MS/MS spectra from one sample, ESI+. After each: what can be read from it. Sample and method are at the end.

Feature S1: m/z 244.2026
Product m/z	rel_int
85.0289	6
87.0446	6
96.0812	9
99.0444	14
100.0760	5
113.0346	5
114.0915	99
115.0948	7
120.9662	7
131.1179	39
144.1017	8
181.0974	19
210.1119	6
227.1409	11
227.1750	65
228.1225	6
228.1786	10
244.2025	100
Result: Tentative formulas, best first: C12H26N3O2+ (64% of fragment height). If right, neutral C12H25N3O2, [M+H]+. Under C12H26N3O2+: peaks explained: 227.1750 C12H23N2O2+, 144.1017 C7H14NO2+, 131.1179 C6H15N2O+, 114.0915 C6H12NO+, 113.0346 C4H5N2O2+, 100.0760 C5H10NO+, 99.0444 C5H7O2+, 96.0812 C6H10N+, 87.0446 C4H7O2+, 85.0289 C4H5O2+. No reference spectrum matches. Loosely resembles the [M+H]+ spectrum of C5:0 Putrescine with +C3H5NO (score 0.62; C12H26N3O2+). RT 33 s.

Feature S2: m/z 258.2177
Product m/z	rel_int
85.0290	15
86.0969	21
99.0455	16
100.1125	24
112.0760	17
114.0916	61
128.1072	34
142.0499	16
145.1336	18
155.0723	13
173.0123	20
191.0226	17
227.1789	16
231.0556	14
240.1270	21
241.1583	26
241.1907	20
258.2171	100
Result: Mass differences fit NH3 to 241.1907. Small ions: 145.1336 C7H17N2O+, 128.1072 C7H14NO+, 114.0916 C6H12NO+, 112.0760 C6H10NO+, 100.1125 C6H14N+, 86.0969 C5H12N+, 85.0290 C4H5O2+. Possible markers: 86.0969 (leucine or isoleucine immonium). No formula scored well. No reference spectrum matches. RT 34 s.

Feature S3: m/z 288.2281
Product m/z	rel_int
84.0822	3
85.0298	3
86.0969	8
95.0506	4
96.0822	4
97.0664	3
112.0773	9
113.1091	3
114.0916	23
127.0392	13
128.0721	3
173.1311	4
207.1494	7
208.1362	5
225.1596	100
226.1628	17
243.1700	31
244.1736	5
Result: Mass differences fit C2H7N to 243.1700. Small ions: 114.0916 C6H12NO+, 86.0969 C5H12N+. Tentative formulas, best first: C14H30N3O3+ (50% of fragment height). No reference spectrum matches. RT 36 s.

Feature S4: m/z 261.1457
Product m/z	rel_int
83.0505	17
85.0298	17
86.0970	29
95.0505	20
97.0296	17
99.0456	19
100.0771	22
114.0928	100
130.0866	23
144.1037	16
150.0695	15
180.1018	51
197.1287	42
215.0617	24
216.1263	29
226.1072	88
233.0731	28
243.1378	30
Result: Small ions: 130.0866 C6H12NO2+, 86.0970 C5H12N+. Possible markers: 86.0970 (leucine or isoleucine immonium). No formula scored well. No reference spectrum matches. RT 36 s.

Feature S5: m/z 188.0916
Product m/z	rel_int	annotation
79.0556	12
81.0704	25	C6H9+
83.0496	18	C5H7O+
87.0445	42	C4H7O2+
90.0555	15	C3H8NO2+
95.0495	21	C6H7O+
97.0652	16	C6H9O+
99.0444	100	C5H7O2+
111.0444	24	C6H7O2+
111.0820	12
115.0392	33	C5H7O3+
125.0598	36	C7H9O2+
126.0438	26
127.0754	13	C7H11O2+
128.0706	34	C6H10NO2+
142.0881	12
146.0600	12
170.0835	19
Result: Tentatively 2-(4-oxopentanoylamino)propanoic acid, CC(=O)CCC(=O)NC(C)C(=O)O (C8H13NO4, [M+H]+). RT 36 s.
Candidates for C8H13NO4 [M+H]+, with the chance of each: 2-(4-oxopentanoylamino)propanoic acid, CC(=O)CCC(=O)NC(C)C(=O)O: 0.56 | none of these: 0.44

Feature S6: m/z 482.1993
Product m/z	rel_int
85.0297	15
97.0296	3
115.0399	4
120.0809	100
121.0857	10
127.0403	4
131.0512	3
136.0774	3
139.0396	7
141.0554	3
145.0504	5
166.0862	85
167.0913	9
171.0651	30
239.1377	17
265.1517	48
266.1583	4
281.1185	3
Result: Small ions: 139.0396 C7H7O3+, 120.0809 C8H10N+. Possible markers: 120.0809 (phenylalanine immonium). No formula scored well. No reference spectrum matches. RT 37 s.

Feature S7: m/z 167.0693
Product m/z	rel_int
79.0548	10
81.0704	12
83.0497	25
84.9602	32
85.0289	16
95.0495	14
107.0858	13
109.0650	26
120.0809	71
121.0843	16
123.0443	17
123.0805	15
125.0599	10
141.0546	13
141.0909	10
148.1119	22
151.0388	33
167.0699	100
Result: Mass differences fit C2H2O to 125.0599. Small ions: 141.0546 C7H9O3+, 125.0599 C7H9O2+, 123.0443 C7H7O2+, 109.0650 C7H9O+, 107.0858 C8H11+, 95.0495 C6H7O+, 85.0289 C4H5O2+, 83.0497 C5H7O+, 81.0704 C6H9+, 79.0548 C6H7+. No formula scored well. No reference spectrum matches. RT 40 s.

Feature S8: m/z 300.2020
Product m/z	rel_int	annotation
85.0297	10
87.0445	100	C4H7O2+
95.0505	7
99.0453	7
112.0770	7
114.0929	14
131.0704	19	C6H11O3+
139.0406	7
145.0513	6
151.0408	25
162.0778	8
169.0493	65
181.0494	23
201.0461	8
202.1072	45	C9H16NO4+
219.1227	40	C10H19O5+
237.1336	21	C10H21O6+
255.0578	7
Result: Tentative composition C12H30NO7+. This scan alone may not settle the call. RT 40 s.

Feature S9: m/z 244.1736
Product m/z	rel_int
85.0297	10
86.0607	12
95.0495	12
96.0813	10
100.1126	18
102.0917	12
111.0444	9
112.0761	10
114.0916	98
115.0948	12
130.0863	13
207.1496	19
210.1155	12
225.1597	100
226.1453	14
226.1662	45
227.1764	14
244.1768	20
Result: Small ions: 114.0916 C6H12NO+, 112.0761 C6H10NO+, 102.0917 C5H12NO+, 100.1126 C6H14N+, 96.0813 C6H10N+, 86.0607 C4H8NO+. No formula scored well. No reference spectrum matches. RT 43 s.

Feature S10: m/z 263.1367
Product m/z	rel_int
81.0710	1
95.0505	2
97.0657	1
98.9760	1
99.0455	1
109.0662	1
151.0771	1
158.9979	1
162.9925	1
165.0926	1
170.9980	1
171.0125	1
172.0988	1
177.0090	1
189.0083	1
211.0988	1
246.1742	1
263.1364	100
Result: Tentative composition C12H20N2NaO3+. Another ion of the same compound would help confirm this. RT 43 s.

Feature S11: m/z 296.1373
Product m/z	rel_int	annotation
85.0298	9
95.0504	3
99.0454	9
101.0611	2
102.0560	2	C4H8NO2+
107.0506	6
109.0661	5
116.0722	7
123.0441	14	C7H7O2+
123.0821	2
152.0578	7	C5H11KN3+
152.0703	26	C8H10NO2+
166.0745	7	C6H13KN3+
167.0714	3	C9H11O3+
215.0014	4
215.0601	3
257.0127	2
296.1363	100	C12H23KN3O3+ (precursor)
Result: Tentative composition C12H23KN3O3+. Another ion of the same compound would help confirm this. RT 44 s.

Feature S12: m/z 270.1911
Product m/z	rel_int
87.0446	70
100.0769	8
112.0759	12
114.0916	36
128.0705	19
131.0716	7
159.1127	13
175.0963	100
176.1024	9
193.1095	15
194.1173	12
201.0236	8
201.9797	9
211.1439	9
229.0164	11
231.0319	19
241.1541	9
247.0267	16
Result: No formula scored well. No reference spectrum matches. RT 45 s.

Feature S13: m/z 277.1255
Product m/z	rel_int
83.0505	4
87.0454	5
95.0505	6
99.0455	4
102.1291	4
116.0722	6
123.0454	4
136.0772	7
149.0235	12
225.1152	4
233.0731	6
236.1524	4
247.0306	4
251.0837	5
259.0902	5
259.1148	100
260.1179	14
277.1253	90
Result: Mass differences fit H2O to 259.1148. Tentative formulas, best first: C16H21O2S+ (19% of fragment height). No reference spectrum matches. RT 46 s.

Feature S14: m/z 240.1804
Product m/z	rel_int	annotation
83.0496	8	C5H7O+
87.0446	9	C4H7O2+
89.0601	37	C4H9O2+
95.0505	9
96.0812	26
99.0455	8
110.0602	59
111.0442	18	C6H7O2+
112.0759	10
114.0915	100
128.0707	9
133.0859	25
175.0965	7
195.1225	78	C8H19O5+
196.1299	8
206.1206	14
223.1445	28
224.1276	54
Result: Composition C10H26NO5+; not identified further. This scan alone may not settle the call. RT 48 s.

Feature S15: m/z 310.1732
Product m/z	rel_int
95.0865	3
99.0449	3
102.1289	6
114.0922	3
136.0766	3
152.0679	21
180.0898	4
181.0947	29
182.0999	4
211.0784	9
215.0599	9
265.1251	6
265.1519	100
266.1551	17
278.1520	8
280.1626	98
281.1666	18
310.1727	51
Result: Mass differences fit CH2O to 280.1626, CH3NO to 265.1519. No formula scored well. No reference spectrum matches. RT 49 s.

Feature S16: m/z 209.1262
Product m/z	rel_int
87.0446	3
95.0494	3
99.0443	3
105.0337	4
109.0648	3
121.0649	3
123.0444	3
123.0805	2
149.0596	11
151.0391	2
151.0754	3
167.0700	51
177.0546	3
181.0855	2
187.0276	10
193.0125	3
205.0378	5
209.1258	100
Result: Small ions: 99.0443 C5H7O2+, 87.0446 C4H7O2+. No formula scored well. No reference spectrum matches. RT 50 s.

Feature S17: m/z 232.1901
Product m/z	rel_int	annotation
75.0446	1	C3H7O2+
101.0599	1
102.0915	4	C5H12NO+
114.0914	31	C6H12NO+
115.0948	4
131.1176	5
132.1216	1
176.1277	2	C8H18NO3+
181.0855	1
187.1437	6
188.1469	1
199.0960	1
213.1594	5
214.1432	3
214.1628	1
215.1468	1
232.1903	100	C12H26NO3+ (precursor)
Result: Tentative composition C12H26NO3+. RT 50 s.

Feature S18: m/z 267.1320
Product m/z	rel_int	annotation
85.0296	2
95.0504	6
99.0453	7
102.0563	3
107.0865	3	C8H11+
109.0662	5
114.0924	3	C6H12NO+
123.0816	5
136.0616	10
153.0998	48	C6H14N2NaO+
154.1040	2
167.0722	7
167.1085	5
209.0803	2
227.1785	5
243.9695	5
245.0137	5
267.1318	100	C11H20N2NaO4+ (precursor)
Result: Likely formula C11H20N2O4 ([M+Na]+, ion C11H20N2NaO4+). Another ion of the same compound would help confirm this. RT 52 s.

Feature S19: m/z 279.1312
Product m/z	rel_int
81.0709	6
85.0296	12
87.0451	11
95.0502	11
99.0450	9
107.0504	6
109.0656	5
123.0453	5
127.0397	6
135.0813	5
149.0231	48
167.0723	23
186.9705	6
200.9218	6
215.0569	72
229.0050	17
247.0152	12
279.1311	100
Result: Small ions: 127.0397 C6H7O3+, 109.0656 C7H9O+. No formula scored well. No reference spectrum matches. RT 53 s.

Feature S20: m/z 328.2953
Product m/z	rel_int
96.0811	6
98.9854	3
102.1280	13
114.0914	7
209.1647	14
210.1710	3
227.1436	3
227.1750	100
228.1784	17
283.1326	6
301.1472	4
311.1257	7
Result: Small ions: 114.0914 C6H12NO+, 102.1280 C6H16N+, 96.0811 C6H10N+. Tentative formulas, best first: C18H38N3O2+ (42% of fragment height). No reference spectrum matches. RT 53 s.

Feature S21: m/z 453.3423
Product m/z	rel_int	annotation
96.0811	5	C6H10N+
114.0914	4
139.0388	2
209.1645	14	C12H21N2O+
227.1750	100	C12H23N2O2+
228.1783	16
Result: Tentative composition C24H45N4O4+. RT 54 s.

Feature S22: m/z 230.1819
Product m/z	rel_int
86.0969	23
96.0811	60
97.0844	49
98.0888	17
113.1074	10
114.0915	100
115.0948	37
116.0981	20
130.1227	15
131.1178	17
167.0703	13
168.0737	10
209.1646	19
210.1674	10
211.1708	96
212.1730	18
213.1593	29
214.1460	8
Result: No formula scored well. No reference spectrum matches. RT 56 s.

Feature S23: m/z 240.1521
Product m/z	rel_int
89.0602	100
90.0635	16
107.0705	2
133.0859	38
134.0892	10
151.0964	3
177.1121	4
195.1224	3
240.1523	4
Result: [M+H]+ of C10H22O6, probably pentaethylene glycol, OCCOCCOCCOCCOCCO. Class: Organooxygen compounds. What was isolated is the M+1 isotope of that ion. RT 60 s.

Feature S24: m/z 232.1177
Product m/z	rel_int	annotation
86.0605	100	C4H8NO+
87.0454	8
95.0496	15	C6H7O+
97.0652	19	C6H9O+
100.0772	22
101.0601	10	C5H9O2+
109.0663	9
111.0819	8
114.0916	25	C6H12NO+
129.0559	8
150.0932	11
178.0889	14
186.1127	12	C9H16NO3+
196.0997	11
197.0833	8
199.0992	10
214.1071	10	C10H16NO4+
215.0363	18
Result: Likely formula C10H17NO5 ([M+H]+, ion C10H18NO5+). RT 62 s.

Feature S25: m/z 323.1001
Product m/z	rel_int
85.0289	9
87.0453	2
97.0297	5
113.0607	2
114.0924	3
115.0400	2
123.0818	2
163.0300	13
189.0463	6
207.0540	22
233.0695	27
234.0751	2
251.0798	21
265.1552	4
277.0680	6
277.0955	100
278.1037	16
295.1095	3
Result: Likely metal adduct ion. RT 62 s.

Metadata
Organism listed for the study: Bike
MS platform: Q Exactive
Study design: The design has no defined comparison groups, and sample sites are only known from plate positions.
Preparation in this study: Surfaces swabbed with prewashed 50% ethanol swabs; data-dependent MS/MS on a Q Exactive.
Extract: 50% ethanol swab
Material: swab of bike, helmet or lock surface
Setting: bike and helmet surfaces
Dataset: Wide MS Course Human Habitat Group 1
